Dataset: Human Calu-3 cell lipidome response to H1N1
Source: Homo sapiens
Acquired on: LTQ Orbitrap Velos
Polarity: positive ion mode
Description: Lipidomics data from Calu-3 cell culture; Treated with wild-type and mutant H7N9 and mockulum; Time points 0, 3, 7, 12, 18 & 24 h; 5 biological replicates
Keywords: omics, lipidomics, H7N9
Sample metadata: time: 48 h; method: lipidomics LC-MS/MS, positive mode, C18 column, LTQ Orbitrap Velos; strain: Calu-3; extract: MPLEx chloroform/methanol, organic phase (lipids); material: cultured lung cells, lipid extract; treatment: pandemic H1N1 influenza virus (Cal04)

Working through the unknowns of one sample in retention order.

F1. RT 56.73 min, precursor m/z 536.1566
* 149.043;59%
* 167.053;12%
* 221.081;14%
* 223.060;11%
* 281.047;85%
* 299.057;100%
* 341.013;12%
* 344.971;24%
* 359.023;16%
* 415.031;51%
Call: Likely siloxane background ion.

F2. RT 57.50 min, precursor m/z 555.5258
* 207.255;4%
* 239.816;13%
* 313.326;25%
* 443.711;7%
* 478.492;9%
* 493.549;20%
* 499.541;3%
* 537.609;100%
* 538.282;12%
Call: Likely inorganic or metal-containing ion.

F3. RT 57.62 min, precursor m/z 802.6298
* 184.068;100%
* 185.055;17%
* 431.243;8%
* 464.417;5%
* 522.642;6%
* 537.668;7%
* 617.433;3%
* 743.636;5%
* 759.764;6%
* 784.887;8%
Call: Composition C45H89NO8P+; not identified further. Some main peaks are unassigned, so the spectrum may be mixed.

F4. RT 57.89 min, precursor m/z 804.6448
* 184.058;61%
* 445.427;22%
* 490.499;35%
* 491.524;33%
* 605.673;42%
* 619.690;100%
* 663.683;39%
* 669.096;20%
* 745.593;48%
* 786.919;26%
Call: Composition C45H91NO8P+; not identified further. This scan alone may not settle the call.

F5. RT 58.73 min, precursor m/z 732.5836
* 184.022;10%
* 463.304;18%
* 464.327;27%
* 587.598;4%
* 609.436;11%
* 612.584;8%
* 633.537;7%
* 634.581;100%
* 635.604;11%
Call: Best ion formula, uncertain: C41H81NO7P+. The selected precursor is its M+2 isotope peak.

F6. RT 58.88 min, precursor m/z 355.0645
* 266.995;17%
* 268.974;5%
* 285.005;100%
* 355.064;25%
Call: Likely siloxane background ion.

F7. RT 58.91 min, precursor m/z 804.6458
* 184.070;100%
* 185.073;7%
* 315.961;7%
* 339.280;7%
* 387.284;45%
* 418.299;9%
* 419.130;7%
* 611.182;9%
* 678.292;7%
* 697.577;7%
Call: Best ion formula, uncertain: C45H91NO8P+.

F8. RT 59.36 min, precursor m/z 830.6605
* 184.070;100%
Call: Composition C47H93NO8P+; not identified further.

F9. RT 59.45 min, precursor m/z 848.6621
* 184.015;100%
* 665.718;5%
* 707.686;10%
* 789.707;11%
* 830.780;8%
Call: Tentatively the lipid HexCer 42:2;O3 (C48H91NO9, [M+Na]+). This scan alone may not settle the call.

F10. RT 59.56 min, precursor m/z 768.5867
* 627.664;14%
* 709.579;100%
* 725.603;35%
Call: Best ion formula, uncertain: C42H84NNaO7P+. Class: Glycerophospholipids. This scan alone may not settle the call.

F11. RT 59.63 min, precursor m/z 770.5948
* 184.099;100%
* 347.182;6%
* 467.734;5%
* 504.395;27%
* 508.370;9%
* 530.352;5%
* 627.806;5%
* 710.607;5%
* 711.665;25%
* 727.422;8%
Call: Best ion formula, uncertain: C42H84NNaO7P+. The selected precursor is its M+2 isotope peak.

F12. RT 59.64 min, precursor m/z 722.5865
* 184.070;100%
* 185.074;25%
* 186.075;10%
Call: Best ion formula, uncertain: C40H83NO7P+. The selected precursor is its M+2 isotope peak.

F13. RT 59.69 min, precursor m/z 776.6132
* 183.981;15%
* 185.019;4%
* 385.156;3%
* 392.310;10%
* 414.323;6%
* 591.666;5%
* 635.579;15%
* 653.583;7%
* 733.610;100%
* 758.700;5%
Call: Likely the lipid PC 35:0 (C43H86NO8P, [M+H]+). This scan alone may not settle the call.
Peaks:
414.323 C23H44NO5+
733.610 C42H86O7P+ (HNCO lost)

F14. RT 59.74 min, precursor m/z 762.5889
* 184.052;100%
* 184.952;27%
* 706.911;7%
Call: Best ion formula, uncertain: C45H80NO8+. This scan alone may not settle the call.
Peaks:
184.052 C12H8O2+•

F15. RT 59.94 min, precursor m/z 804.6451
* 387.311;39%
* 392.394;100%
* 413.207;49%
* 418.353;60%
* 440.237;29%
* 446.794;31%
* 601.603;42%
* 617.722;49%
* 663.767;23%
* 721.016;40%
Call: Best ion formula, uncertain: C45H91NO8P+. This scan alone may not settle the call.

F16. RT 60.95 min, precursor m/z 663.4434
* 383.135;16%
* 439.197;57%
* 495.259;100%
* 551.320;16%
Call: Tentative formulas, best first: C38H63O9+ (score 0.13, explains 95%). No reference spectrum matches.

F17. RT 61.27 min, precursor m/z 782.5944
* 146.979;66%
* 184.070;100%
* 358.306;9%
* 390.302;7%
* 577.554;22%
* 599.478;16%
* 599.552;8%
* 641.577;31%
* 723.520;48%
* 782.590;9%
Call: Losses from the precursor: C3H9N to 723.520, C2H8NO4P to 641.577. Formula: undetermined. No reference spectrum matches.

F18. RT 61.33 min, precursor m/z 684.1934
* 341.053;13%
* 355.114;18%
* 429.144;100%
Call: Likely siloxane background ion. This scan alone may not settle the call.

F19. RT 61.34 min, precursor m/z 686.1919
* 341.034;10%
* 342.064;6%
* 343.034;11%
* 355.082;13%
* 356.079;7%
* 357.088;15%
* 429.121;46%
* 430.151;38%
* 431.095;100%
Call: Best ion formula, uncertain: C29H36NO18+. This scan alone may not settle the call.
Peaks:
341.034 C10H13O13+
343.034 C6H15O16+
355.082 C19H15O7+
430.151 C22H24NO8+
431.095 C21H19O10+

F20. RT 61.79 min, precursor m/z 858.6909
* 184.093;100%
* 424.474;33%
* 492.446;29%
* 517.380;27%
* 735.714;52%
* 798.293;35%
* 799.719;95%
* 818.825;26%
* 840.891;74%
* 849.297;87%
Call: Best ion formula, uncertain: C49H97NO8P+. This scan alone may not settle the call.

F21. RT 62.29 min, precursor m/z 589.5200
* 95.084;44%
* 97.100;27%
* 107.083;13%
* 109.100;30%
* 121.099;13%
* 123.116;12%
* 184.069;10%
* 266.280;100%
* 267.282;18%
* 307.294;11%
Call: Best ion formula, uncertain: C38H69O4+. This scan alone may not settle the call.

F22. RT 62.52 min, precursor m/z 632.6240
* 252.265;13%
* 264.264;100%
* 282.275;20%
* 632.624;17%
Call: Best ion formula, uncertain: C42H80NO2+. The selected precursor is its M+2 isotope peak.

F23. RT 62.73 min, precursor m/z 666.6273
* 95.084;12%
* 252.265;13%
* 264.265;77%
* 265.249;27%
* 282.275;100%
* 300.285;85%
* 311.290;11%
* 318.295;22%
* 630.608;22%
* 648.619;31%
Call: Losses from the precursor: H2O to 648.619, 2 H2O to 630.608. Formula: undetermined. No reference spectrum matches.

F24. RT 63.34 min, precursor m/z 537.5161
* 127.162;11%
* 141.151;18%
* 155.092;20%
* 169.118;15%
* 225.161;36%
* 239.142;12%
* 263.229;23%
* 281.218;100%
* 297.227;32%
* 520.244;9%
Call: By mass alone: 155.092 C6H11N4O+. Formula: undetermined. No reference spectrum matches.

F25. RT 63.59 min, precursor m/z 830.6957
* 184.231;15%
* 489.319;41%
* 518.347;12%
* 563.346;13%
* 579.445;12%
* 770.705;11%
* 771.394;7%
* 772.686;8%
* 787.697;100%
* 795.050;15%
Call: Tentatively the lipid PC O-40:1 (C48H96NO7P, [M+H]+). This scan alone may not settle the call.
Peaks:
787.697 C47H96O6P+ (HNCO lost)

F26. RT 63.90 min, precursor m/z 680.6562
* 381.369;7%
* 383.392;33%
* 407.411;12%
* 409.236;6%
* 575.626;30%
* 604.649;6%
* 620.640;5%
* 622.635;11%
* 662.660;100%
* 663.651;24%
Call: Best ion formula, uncertain: C43H86NO4+.

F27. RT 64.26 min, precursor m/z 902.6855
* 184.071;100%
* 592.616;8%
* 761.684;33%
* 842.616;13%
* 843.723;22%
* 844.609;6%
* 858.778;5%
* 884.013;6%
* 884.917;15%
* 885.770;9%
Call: Best ion formula, uncertain: C50H97NO10P+.

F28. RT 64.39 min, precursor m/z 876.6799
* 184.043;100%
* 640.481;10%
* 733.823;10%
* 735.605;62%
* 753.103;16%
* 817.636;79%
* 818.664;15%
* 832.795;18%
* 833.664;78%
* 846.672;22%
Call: Tentatively the lipid PC O-42:3 (C50H96NO7P, [M+Na]+). Another ion of the same compound would help confirm this.
Peaks:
817.636 C47H89NNaO6P+•
846.672 C49H94NNaO6P+ (CH2O lost)

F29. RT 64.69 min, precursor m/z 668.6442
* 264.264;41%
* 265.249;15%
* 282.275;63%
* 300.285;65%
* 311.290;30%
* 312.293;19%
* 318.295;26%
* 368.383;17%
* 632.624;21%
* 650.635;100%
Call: Losses from the precursor: H2O to 650.635, 2 H2O to 632.624. Formula: undetermined. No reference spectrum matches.

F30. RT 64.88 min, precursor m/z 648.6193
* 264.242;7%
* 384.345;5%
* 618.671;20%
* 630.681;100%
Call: Likely inorganic or metal-containing ion.

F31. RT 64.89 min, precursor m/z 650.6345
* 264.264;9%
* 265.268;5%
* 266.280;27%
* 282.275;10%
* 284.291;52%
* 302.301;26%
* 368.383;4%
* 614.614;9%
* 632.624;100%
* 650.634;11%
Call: Best ion formula, uncertain: C42H82NO3+. The selected precursor is its M+2 isotope peak.

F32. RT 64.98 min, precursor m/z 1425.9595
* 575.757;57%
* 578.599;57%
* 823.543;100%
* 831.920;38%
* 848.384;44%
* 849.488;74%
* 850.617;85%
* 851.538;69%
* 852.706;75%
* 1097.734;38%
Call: Best ion formula, uncertain: C77H142NaO17P2+. The selected precursor is its M+2 isotope peak.

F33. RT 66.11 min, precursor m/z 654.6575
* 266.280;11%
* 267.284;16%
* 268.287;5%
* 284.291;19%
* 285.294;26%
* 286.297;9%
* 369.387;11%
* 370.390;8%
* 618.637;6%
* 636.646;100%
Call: Losses from the precursor: H2O to 636.646. Tentative formulas, best first: C45H84NO+ (score 0.25, explains 22%). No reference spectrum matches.

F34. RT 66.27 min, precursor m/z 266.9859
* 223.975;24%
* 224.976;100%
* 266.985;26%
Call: Likely inorganic or metal-containing ion.
